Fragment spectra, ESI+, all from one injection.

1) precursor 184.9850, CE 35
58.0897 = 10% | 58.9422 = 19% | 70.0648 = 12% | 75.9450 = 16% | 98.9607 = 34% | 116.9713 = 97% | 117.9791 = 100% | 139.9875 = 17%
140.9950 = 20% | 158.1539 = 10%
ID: Likely inorganic or metal-containing ion. Estimated probability 0.80. It comes off at 217 s.

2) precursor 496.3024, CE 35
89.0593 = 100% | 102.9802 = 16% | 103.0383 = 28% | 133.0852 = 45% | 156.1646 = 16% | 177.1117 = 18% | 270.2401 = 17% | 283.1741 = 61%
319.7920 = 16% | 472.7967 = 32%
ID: No confident formula. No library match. The spectrum may be mixed. It comes off at 193 s.

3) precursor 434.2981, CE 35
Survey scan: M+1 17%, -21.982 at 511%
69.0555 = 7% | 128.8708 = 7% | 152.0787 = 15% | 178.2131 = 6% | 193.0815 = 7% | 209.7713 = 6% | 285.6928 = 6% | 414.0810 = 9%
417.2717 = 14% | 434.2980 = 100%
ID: The ion is C22H41N3NaO4+. This ion alone may not settle the call. It comes off at 155 s.

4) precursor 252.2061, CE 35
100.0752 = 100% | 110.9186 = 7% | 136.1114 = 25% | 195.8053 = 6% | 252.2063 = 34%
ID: Tentative composition C14H26N3O+. Estimated probability 0.73. The spectrum may be mixed. It comes off at 198 s.
Peaks:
- 252.2063 C14H26N3O+ (precursor)
- 136.1114 C9H14N+
- 100.0752 C5H10NO+

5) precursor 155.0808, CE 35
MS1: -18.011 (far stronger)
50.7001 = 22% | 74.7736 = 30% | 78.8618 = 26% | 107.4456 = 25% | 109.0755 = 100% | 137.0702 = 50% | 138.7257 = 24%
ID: Ion C7H11N2O2+, likely [M+H]+ of C7H10N2O2; structure open. A better scan would help confirm this. Estimated probability 0.87. It comes off at 406 s.
Peaks:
- 137.0702 C7H9N2O+
- 109.0755 C6H9N2+

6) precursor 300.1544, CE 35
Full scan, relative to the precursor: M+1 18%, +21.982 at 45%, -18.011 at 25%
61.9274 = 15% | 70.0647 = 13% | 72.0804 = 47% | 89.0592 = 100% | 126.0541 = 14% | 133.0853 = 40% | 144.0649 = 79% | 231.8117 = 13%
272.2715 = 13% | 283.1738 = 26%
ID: Ion C13H22N3O5+, likely [M+H]+ of C13H21N3O5; structure open. Estimated probability 0.73. It comes off at 180 s.
Peaks:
- 144.0649 C6H10NO3+
- 133.0853 C6H13O3+
- 126.0541 C6H8NO2+
- 89.0592 C4H9O2+
- 72.0804 C4H10N+
- 70.0647 C4H8N+

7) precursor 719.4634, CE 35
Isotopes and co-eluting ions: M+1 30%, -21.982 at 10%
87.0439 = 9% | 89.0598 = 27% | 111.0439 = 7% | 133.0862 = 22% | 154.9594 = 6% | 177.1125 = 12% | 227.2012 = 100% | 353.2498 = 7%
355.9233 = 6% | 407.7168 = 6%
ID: No confident formula. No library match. It comes off at 154 s.

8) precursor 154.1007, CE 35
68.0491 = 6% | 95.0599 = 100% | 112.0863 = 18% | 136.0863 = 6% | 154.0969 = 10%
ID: No confident formula. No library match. The spectrum may be mixed. It comes off at 445 s.

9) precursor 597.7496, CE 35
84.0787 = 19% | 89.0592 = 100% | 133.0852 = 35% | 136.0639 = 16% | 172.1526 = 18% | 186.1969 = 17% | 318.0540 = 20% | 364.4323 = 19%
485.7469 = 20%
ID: No confident formula. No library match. The spectrum may be mixed. It comes off at 226 s.

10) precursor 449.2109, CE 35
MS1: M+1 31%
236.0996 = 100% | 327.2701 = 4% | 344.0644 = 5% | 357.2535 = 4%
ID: Tentative formulas, best first: C19H33N2O10+ (55% of fragment height). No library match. It comes off at 198 s.

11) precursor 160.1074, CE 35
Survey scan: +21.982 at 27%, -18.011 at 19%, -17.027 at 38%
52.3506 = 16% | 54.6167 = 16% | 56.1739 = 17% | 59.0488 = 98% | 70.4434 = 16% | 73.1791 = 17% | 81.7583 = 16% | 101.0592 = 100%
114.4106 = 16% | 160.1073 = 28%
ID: Ion C6H14N3O2+, likely [M+H]+ of C6H13N3O2; structure open. Estimated probability 0.99. It comes off at 277 s.
Possible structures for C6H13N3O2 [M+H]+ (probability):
- Guanidinobutyric acid methyl ester, COC(=O)CCCNC(=N)N: 49%
- none of these: 51%
Peaks:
- 160.1073 C6H14N3O2+ (precursor)
- 101.0592 C5H9O2+
- 59.0488 C3H7O+

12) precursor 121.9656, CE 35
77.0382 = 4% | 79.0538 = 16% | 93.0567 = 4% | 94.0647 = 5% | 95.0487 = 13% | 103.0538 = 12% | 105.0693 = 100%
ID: No confident formula. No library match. The spectrum may be mixed. It comes off at 228 s.

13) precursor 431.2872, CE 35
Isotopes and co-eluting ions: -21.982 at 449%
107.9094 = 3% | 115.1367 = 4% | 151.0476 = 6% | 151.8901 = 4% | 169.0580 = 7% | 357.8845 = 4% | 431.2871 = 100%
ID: The ion is C23H40N2NaO4+. This ion alone may not settle the call. It comes off at 142 s.

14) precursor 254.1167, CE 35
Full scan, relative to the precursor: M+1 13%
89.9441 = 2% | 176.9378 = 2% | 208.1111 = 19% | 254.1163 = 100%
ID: Tentative composition C16H16NO2+. Estimated probability 0.88. It comes off at 318 s.
Peaks:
- 254.1163 C16H16NO2+ (precursor)
- 208.1111 C15H14N+

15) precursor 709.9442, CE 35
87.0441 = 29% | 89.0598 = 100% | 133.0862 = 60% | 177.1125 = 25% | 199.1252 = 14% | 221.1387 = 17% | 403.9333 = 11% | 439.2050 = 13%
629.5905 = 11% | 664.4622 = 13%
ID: No confident formula. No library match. The spectrum may be mixed. It comes off at 184 s.

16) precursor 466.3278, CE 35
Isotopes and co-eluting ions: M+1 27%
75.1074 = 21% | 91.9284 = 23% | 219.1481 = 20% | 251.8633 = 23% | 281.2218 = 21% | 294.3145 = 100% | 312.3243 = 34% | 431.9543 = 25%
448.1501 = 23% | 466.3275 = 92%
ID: Ion C23H49NO6P+, likely [M+H]+ of C23H48NO6P; structure open. Likely class: Glycerophospholipids. A better scan would help confirm this. Estimated probability 0.91. It comes off at 251 s.
Peaks:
- 466.3275 C23H49NO6P+ (precursor)
- 312.3243 C20H42NO+
- 294.3145 C20H40N+
- 281.2218 C14H34O3P+

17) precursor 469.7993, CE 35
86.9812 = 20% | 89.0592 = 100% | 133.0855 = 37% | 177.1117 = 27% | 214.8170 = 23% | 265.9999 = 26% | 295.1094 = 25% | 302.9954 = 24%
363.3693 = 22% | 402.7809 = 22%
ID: No confident formula. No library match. The spectrum may be mixed. It comes off at 199 s.

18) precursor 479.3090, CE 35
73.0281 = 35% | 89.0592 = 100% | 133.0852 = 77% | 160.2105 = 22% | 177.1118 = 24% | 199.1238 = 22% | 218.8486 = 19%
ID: Tentative formulas, best first: C26H43N2O6+ (68% of fragment height). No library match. The spectrum may be mixed. It comes off at 279 s.

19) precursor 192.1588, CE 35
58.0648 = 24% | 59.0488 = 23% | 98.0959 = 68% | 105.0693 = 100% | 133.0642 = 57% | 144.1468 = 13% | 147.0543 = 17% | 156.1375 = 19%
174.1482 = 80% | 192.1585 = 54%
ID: Likely Triisopropanolamine, CC(O)CN(CC(C)O)CC(C)O (C9H21NO3, [M+H]+). Estimated probability 0.83. It comes off at 266 s.
Possible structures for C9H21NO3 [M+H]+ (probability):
- Triisopropanolamine, CC(O)CN(CC(C)O)CC(C)O: 83%
- none of these: 17%
Peaks:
- 192.1585 C9H22NO3+ (precursor)
- 174.1482 C9H20NO2+
- 156.1375 C9H18NO+
- 105.0693 C8H9+
- 98.0959 C6H12N+
- 59.0488 C3H7O+
- 58.0648 C3H8N+

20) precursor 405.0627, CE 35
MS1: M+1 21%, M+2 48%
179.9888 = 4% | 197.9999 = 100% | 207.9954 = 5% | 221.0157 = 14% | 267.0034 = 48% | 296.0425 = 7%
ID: No confident formula. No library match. It comes off at 267 s.

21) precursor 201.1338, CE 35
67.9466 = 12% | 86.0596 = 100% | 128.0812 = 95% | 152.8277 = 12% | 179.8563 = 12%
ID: Tentative composition C8H17N4O2+. Estimated probability 0.73. It comes off at 324 s.
Peaks:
- 128.0812 C5H10N3O+
- 86.0596 C4H8NO+

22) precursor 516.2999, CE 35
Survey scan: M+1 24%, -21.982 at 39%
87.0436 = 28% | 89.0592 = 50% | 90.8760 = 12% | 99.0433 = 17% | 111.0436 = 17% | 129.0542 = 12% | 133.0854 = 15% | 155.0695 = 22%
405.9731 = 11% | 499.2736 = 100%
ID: Ion C22H46NO12+, likely [M+NH4]+ of C22H42O12; structure open. A better scan would help confirm this. Estimated probability 0.77. It comes off at 164 s.
Possible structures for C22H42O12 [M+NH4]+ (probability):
- OCCOCCOCCOCCOC1COC2C(OCCOCCOCCOCCO)COC12: 33%
- O=C(CCCCC(=O)OCCOCCOCCOCCO)OCCOCCOCCOCCO: 5%
- none of these: 62%
Peaks:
- 499.2736 C22H43O12+
- 155.0695 C8H11O3+
- 133.0854 C6H13O3+
- 129.0542 C6H9O3+
- 111.0436 C6H7O2+
- 99.0433 C5H7O2+
- 89.0592 C4H9O2+
- 87.0436 C4H7O2+

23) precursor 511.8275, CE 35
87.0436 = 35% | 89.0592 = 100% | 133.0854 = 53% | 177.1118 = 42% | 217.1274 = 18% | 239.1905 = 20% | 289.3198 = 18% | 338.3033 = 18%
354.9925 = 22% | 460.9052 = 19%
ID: No confident formula. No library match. The spectrum may be mixed. It comes off at 324 s.

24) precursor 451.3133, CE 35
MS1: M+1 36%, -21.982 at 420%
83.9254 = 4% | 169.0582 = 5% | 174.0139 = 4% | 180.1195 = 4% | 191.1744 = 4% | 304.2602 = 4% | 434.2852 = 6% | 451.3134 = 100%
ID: Ion C23H44N2NaO5+, likely [M+Na]+ of C23H44N2O5; structure open. A better scan would help confirm this. Estimated probability 0.91. It comes off at 156 s.
Possible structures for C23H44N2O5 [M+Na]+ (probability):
- CCCCCCCCCCCCCCCC(O)CC(=O)NC(CCC(N)=O)C(=O)O (in silico): 17%
- CCCCCCC(O)CCCCCCCCCCC(=O)NC(CCC(N)=O)C(=O)O (in silico): 5%
- none of these: 78%
Peaks:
- 451.3134 C23H44N2NaO5+ (precursor)
- 434.2852 C23H41NNaO5+
- 304.2602 C18H35NNaO+
- 191.1744 C9H23N2O2+
- 169.0582 C5H10N2NaO3+

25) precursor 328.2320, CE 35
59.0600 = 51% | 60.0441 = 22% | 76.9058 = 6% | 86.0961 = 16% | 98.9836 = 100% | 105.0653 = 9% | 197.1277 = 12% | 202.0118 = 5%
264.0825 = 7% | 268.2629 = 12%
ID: No confident formula. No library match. The spectrum may be mixed. It comes off at 287 s.

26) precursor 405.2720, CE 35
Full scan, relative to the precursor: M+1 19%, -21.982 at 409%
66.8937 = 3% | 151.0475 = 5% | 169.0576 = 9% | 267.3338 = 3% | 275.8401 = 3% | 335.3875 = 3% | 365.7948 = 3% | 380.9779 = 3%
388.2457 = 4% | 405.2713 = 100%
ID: The ion is C21H38N2NaO4+. A better scan would help confirm this. It comes off at 145 s.

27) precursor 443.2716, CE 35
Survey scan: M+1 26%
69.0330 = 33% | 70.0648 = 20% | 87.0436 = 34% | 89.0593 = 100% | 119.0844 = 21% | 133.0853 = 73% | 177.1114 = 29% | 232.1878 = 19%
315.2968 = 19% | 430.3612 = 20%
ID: No confident formula. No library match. It comes off at 164 s.

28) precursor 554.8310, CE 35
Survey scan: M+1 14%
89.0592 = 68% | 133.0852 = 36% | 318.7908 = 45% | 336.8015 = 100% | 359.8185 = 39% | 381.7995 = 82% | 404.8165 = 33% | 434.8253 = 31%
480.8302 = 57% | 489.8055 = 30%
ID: Likely inorganic or metal-containing ion. Estimated probability 0.65. It comes off at 208 s.

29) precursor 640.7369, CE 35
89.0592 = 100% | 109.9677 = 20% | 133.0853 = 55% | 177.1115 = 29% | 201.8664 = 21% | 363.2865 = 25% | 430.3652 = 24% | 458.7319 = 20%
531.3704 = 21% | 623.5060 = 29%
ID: No confident formula. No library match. The spectrum may be mixed. It comes off at 283 s.

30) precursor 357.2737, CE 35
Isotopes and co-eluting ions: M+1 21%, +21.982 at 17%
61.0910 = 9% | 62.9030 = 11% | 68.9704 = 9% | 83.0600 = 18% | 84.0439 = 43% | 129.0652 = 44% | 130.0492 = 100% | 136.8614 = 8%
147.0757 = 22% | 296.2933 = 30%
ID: Tentatively Gln-C14:0, CCCCCCCCCCCCCC(=O)NC(CCC(N)=O)C(=O)O or a related isomer (C19H36N2O4, [M+H]+). Estimated probability 0.65. It comes off at 150 s.
Possible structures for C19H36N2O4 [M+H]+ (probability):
- Gln-C14:0, CCCCCCCCCCCCCC(=O)NC(CCC(N)=O)C(=O)O: 65%
- 5-amino-5-oxo-4-(tetradecanoylamino)pentanoic acid, CCCCCCCCCCCCCC(=O)NC(CCC(=O)O)C(N)=O: 3%
- none of these: 32%
Peaks:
- 147.0757 C5H11N2O3+
- 130.0492 C5H8NO3+
- 129.0652 C5H9N2O2+
- 84.0439 C4H6NO+
- 83.0600 C4H7N2+

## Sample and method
Sample origin: Homo sapiens
Acquired on: Obitrap ID-X Tribrid
Material: tibial bone
Method: HILIC, positive ESI, metabolomics
Clinical group: deceased body donor
Time: 2-10 days (fresh, pre-placement)
Decomposition stage: Fresh
Project: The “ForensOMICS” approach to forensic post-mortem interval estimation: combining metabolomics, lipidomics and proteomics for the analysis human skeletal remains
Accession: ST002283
